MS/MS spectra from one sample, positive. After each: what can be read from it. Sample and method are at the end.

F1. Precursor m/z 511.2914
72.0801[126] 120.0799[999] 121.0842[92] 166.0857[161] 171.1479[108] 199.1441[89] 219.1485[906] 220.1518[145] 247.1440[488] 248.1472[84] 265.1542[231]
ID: [M+H]+ of C28H38N4O5; probably Bilaid A, CC(C)C(NC(=O)C(N)Cc1ccccc1)C(=O)NC(C(=O)NC(Cc1ccccc1)C(=O)O)C(C)C or a near isomer. Retention 223 s.
Structure candidates for C28H38N4O5 [M+H]+, most likely first: Bilaid A, CC(C)C(NC(=O)C(N)Cc1ccccc1)C(=O)NC(C(=O)NC(Cc1ccccc1)C(=O)O)C(C)C, p=0.70 | something else, p=0.30
Peak assignments: 72.0801 C4H10N+ | 120.0799 C8H10N+ | 166.0857 C9H12NO2+ | 171.1479 C9H19N2O+ | 199.1441 C10H19N2O2+ | 219.1485 C13H19N2O+ | 265.1542 C14H21N2O3+

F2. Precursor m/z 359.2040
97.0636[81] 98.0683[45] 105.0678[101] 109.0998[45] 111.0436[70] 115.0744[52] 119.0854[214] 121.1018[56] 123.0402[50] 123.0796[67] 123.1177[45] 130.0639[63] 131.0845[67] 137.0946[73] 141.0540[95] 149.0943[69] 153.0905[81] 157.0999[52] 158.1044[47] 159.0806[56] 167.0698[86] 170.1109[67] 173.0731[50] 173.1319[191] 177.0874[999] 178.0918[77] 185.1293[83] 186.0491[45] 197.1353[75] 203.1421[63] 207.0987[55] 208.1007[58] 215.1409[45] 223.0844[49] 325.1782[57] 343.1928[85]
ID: Best ion formula, uncertain: C22H31O2S+. A better scan would help confirm this. Much of the strong signal is not assigned to this ion. Retention 223 s.

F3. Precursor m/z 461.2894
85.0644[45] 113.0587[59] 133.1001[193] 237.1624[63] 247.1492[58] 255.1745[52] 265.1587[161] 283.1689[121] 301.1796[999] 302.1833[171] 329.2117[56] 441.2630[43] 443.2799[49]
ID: Ion formula C27H41O6+; adduct and structure open. Retention 226 s.

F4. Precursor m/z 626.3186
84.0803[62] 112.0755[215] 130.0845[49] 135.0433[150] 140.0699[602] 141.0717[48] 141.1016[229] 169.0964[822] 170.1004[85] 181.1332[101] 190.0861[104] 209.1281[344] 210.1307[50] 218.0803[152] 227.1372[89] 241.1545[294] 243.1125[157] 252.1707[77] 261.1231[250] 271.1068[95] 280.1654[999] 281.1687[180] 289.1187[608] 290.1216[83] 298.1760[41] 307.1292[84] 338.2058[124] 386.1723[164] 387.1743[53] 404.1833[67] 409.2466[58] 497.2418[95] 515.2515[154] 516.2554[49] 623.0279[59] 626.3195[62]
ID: C32H44N5O8+; most likely C32H43N5O8 as [M+H]+. No structure assigned. Class: Peptidomimetics. Retention 232 s.
Peak assignments: 84.0803 C5H10N+ | 112.0755 C6H10NO+ | 135.0433 C8H7O2+ | 140.0699 C7H10NO2+ | 141.1016 C7H13N2O+ | 169.0964 C8H13N2O2+ | 181.1332 C10H17N2O+ | 190.0861 C11H12NO2+ | 209.1281 C11H17N2O2+ | 218.0803 C12H12NO3+ | 227.1372 C11H19N2O3+ | 241.1545 C12H21N2O3+ | 243.1125 C14H15N2O2+ | 261.1231 C14H17N2O3+ | 271.1068 C15H15N2O3+ | 280.1654 C16H24O4+• | 289.1187 C18H15N3O+• | 338.2058 C17H28N3O4+ | 386.1723 C25H24NO3+ | 404.1833 C25H26NO4+ | 409.2466 C25H33N2O3+ | 497.2418 C31H33N2O4+ | 515.2515 C31H35N2O5+ | 626.3195 C32H44N5O8+ (precursor)

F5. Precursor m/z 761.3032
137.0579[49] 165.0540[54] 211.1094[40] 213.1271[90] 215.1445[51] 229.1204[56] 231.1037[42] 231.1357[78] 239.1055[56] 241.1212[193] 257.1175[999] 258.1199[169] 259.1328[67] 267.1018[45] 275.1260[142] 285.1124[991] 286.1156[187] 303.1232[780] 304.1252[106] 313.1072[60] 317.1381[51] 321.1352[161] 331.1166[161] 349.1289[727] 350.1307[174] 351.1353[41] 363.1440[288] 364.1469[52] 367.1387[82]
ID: Best ion formula, uncertain: C38H49O16+. Retention 235 s.

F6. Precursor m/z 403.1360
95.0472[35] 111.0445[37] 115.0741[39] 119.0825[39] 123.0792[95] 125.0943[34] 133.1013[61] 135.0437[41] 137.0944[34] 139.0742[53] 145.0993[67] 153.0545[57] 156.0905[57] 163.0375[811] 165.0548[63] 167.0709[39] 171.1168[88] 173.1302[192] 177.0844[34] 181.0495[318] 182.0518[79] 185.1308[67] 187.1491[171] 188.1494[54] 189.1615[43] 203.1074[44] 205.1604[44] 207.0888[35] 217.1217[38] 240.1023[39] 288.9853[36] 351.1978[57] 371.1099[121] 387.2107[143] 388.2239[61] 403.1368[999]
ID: Best ion formula, uncertain: C19H24NaO8+. Retention 238 s.
Peak assignments: 95.0472 C4H8NaO+ | 111.0445 C6H7O2+ | 115.0741 C6H11O2+ | 123.0792 C8H11O+ | 133.1013 C10H13+ | 135.0437 C8H7O2+ | 139.0742 C8H11O2+ | 153.0545 C8H9O3+ | 163.0375 C9H7O3+ | 165.0548 C9H9O3+ | 171.1168 C13H15+ | 181.0495 C9H9O4+ | 185.1308 C14H17+ | 217.1217 C14H17O2+ | 403.1368 C19H24NaO8+ (precursor)

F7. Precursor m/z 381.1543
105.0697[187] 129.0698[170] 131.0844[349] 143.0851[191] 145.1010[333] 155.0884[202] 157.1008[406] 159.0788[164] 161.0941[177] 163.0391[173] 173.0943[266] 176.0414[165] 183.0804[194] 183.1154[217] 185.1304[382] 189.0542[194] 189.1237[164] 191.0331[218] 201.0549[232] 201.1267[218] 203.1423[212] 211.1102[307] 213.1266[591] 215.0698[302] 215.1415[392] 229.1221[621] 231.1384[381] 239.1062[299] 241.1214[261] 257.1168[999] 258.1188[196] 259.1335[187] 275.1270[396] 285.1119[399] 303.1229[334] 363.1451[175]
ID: C19H25O8+; most likely C19H24O8 as [M+H]+. No structure assigned. Retention 239 s.
Peak assignments: 105.0697 C8H9+ | 129.0698 C10H9+ | 131.0844 C10H11+ | 143.0851 C11H11+ | 145.1010 C11H13+ | 157.1008 C12H13+ | 159.0788 C11H11O+ | 163.0391 C9H7O3+ | 183.0804 C13H11O+ | 183.1154 C14H15+ | 189.0542 C11H9O3+ | 191.0331 C10H7O4+ | 201.1267 C14H17O+ | 203.1423 C14H19O+ | 211.1102 C15H15O+ | 213.1266 C15H17O+ | 215.0698 C13H11O3+ | 215.1415 C15H19O+ | 229.1221 C15H17O2+ | 239.1062 C16H15O2+ | 241.1214 C16H17O2+ | 257.1168 C16H17O3+ | 275.1270 C16H19O4+

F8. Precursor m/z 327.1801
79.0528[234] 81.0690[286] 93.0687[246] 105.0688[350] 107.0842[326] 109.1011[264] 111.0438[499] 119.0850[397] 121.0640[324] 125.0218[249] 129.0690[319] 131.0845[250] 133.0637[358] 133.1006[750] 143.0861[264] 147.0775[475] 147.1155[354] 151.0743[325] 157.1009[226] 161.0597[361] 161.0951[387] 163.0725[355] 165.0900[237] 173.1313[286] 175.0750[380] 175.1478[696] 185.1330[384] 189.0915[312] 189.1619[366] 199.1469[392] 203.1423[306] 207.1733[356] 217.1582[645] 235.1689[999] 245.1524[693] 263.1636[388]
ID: C17H27O6+; most likely C17H26O6 as [M+H]+. No structure assigned. Retention 245 s.
Structure candidates for C17H26O6 [M+H]+, most likely first: 2-(1-carboxyundec-10-enyl)-5-oxooxolane-2-carboxylic acid, C=CCCCCCCCCC(C(=O)O)C1(C(=O)O)CCC(=O)O1, p=0.29 | CCCCCCC1C=CC(C(C)C(=O)O)C(C(=O)O)C1C(=O)O, p=0.04 | CCCCCCC1C=CC(CCC(=O)O)C(C(=O)O)C1C(=O)O, p=0.03 | something else, p=0.64
Peak assignments: 81.0690 C6H9+ | 93.0687 C7H9+ | 105.0688 C8H9+ | 107.0842 C8H11+ | 109.1011 C8H13+ | 111.0438 C6H7O2+ | 119.0850 C9H11+ | 121.0640 C8H9O+ | 125.0218 C6H5O3+ | 129.0690 C10H9+ | 131.0845 C10H11+ | 133.0637 C9H9O+ | 133.1006 C10H13+ | 147.1155 C11H15+ | 151.0743 C9H11O2+ | 157.1009 C12H13+ | 161.0597 C10H9O2+ | 161.0951 C11H13O+ | 165.0900 C10H13O2+ | 173.1313 C13H17+ | 175.0750 C11H11O2+ | 175.1478 C13H19+ | 189.1619 C14H21+ | 199.1469 C15H19+ | 203.1423 C14H19O+ | 207.1733 C14H23O+ | 217.1582 C15H21O+ | 235.1689 C15H23O2+ | 245.1524 C16H21O2+ | 263.1636 C16H23O3+

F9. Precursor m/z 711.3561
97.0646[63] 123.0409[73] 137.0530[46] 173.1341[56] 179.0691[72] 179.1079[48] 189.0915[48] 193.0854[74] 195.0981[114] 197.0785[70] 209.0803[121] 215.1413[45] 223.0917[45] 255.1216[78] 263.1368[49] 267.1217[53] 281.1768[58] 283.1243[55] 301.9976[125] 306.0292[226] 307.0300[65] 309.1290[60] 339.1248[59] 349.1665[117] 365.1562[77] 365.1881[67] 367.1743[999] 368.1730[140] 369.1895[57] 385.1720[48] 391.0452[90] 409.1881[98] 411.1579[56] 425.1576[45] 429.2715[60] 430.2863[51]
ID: Best ion formula, uncertain: C34H56NaO14+. Retention 247 s.
Peak assignments: 97.0646 C6H9O+ | 179.0691 C10H11O3+ | 193.0854 C11H13O3+ | 195.0981 C9H16NaO3+ | 197.0785 C8H14NaO4+ | 209.0803 C11H13O4+ | 215.1413 C15H19O+ | 255.1216 C13H19O5+ | 267.1217 C14H19O5+ | 309.1290 C14H22NaO6+ | 339.1248 C11H24NaO10+ | 365.1562 C17H26NaO7+ | 365.1881 C27H25O+ | 367.1743 C19H27O7+ | 369.1895 C19H29O7+ | 391.0452 C12H16NaO13+

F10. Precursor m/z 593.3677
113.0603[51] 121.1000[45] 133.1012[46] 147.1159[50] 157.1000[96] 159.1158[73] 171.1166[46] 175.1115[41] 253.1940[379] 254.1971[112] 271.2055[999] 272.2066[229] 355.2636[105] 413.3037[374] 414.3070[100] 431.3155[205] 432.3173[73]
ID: Ion formula C33H53O9+; adduct and structure open. Retention 251 s.

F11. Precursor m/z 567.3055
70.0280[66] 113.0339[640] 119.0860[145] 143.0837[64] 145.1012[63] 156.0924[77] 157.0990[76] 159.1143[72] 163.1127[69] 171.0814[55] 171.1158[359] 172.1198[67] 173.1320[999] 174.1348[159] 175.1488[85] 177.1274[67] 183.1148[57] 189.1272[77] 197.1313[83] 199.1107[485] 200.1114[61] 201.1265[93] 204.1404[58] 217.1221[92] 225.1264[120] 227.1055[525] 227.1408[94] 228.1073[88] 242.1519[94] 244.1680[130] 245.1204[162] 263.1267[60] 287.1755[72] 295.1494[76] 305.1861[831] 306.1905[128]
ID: Small ions: 173.1320 C13H17+, 171.1158 C13H15+, 113.0339 C4H5N2O2+, 70.0280 C3H4NO+. Retention 255 s.

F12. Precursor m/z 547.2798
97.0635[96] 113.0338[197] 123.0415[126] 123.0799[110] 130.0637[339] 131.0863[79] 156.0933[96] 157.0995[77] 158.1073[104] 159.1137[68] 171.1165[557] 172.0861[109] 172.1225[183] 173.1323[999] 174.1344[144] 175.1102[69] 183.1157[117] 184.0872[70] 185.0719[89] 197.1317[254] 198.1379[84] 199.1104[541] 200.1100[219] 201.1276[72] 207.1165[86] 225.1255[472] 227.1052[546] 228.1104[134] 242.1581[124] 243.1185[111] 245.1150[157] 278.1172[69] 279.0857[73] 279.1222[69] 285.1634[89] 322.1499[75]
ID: Small ions: 173.1323 C13H17+, 172.0861 C10H10N3+, 171.1165 C13H15+, 123.0799 C8H11O+, 113.0338 C4H5N2O2+. Retention 257 s.

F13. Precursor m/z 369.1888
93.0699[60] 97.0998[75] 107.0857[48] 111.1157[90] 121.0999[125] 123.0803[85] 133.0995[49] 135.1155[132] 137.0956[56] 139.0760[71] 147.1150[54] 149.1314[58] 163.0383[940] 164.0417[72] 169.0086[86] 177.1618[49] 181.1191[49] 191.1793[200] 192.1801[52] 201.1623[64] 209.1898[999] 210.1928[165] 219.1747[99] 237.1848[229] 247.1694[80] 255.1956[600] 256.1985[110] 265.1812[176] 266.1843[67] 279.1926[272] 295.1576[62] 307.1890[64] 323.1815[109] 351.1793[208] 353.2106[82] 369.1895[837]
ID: Mass differences fit CH2O2 to 323.1815. Small ions: 149.1314 C11H17+, 137.0956 C9H13O+, 123.0803 C8H11O+, 93.0699 C7H9+. Retention 259 s.

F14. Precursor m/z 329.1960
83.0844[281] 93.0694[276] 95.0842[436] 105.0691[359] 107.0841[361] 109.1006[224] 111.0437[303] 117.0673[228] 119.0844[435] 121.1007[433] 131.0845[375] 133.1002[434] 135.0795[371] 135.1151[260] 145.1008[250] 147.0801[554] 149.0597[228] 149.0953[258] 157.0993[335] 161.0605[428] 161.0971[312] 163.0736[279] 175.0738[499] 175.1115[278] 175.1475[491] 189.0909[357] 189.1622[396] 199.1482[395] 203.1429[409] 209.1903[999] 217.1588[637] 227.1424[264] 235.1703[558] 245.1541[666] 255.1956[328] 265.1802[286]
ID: C17H29O6+; most likely C17H28O6 as [M+H]+. No structure assigned. Retention 261 s.
Peak assignments: 83.0844 C6H11+ | 93.0694 C7H9+ | 95.0842 C7H11+ | 105.0691 C8H9+ | 107.0841 C8H11+ | 109.1006 C8H13+ | 111.0437 C6H7O2+ | 119.0844 C9H11+ | 121.1007 C9H13+ | 131.0845 C10H11+ | 133.1002 C10H13+ | 135.0795 C9H11O+ | 145.1008 C11H13+ | 147.0801 C10H11O+ | 149.0597 C9H9O2+ | 149.0953 C10H13O+ | 175.0738 C11H11O2+ | 175.1115 C12H15O+ | 175.1475 C13H19+ | 189.1622 C14H21+ | 199.1482 C15H19+ | 203.1429 C14H19O+ | 227.1424 C16H19O+

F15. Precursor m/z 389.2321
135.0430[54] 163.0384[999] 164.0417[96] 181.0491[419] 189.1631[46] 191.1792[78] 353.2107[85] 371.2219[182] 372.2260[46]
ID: Tentatively Mer-NF5003E, CC1CCC2C(C)(C)C(O)CCC2(C)C12Cc1c(O)cc(CO)c(C=O)c1O2 or a related isomer (C23H32O5, [M+H]+). Retention 264 s.
Structure candidates for C23H32O5 [M+H]+, most likely first: Mer-NF5003E, CC1CCC2C(C)(C)C(O)CCC2(C)C12Cc1c(O)cc(CO)c(C=O)c1O2, p=0.36 | Myrothecisin D, CC1CCC2C(=CCC(O)C2(C)C)C1(C)Cc1c(O)cc(CO)c(C=O)c1O, p=0.19 | CC1CCC2C(C)(C)C(O)CCC2(C)C12Cc1c(cc(CO)c(C=O)c1O)O2, p=0.13 | something else, p=0.32
Peak assignments: 135.0430 C8H7O2+ | 163.0384 C9H7O3+ | 181.0491 C9H9O4+ | 189.1631 C14H21+ | 191.1792 C14H23+ | 353.2107 C23H29O3+

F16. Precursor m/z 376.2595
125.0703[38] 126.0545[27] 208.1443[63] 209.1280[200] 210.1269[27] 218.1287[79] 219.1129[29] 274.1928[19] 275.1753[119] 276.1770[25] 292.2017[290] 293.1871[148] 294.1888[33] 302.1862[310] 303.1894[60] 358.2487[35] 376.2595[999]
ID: [M+H]+ of C21H33N3O3, probably CC(C)(C)C(=O)Nc1cc(NC(=O)C(C)(C)C)cc(NC(=O)C(C)(C)C)c1. Class: Benzene and substituted derivatives. Retention 266 s.
Structure candidates for C21H33N3O3 [M+H]+, most likely first: CC(C)(C)C(=O)Nc1cc(NC(=O)C(C)(C)C)cc(NC(=O)C(C)(C)C)c1, p=0.71 | something else, p=0.29
Peak assignments: 125.0703 C6H9N2O+ | 126.0545 C6H8NO2+ | 208.1443 C11H18N3O+ | 209.1280 C11H17N2O2+ | 292.2017 C18H28O3+• | 293.1871 C19H23N3+• | 302.1862 C19H26O3+• | 376.2595 C21H34N3O3+ (precursor)

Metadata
Listed for the study as a whole: Acremonium antarcticum, Acremonium blochii, Acremonium furcatum, Acremonium persicinum
Mass spectrometer: impact HD
Preparation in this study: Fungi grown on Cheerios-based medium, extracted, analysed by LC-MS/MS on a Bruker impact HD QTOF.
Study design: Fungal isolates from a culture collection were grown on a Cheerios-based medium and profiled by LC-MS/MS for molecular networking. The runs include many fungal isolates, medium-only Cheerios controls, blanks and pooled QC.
Method: LC-MS/MS, Bruker impact HD
Medium: Cheerios-based medium
Dataset: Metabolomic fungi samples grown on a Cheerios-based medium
